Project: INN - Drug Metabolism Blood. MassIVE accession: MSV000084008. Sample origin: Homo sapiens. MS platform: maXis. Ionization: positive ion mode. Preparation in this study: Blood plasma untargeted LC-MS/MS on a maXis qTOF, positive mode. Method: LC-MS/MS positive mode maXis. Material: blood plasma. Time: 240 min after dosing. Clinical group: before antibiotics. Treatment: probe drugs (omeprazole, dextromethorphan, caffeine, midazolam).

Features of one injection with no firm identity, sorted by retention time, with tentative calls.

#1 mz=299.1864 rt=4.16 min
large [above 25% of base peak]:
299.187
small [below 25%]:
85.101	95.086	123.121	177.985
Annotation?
Best ion formula, uncertain: C16H27O5+.

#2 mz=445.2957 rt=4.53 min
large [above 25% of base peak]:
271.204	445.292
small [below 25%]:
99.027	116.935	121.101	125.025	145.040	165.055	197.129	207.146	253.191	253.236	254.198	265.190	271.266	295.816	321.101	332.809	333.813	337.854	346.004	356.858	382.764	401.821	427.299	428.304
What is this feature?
Ion formula C27H41O5+; adduct and structure open. This scan alone may not settle the call.

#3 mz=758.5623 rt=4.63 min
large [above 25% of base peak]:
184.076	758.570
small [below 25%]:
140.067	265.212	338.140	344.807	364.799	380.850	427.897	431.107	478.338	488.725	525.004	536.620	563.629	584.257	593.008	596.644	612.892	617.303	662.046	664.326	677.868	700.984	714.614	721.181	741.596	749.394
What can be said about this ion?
Likely the lipid PC 34:2 (C42H80NO8P, [M+H]+). This scan alone may not settle the call.
Peaks:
  758.570 = C42H81NO8P+ precursor
  184.076 = C12H10NO+
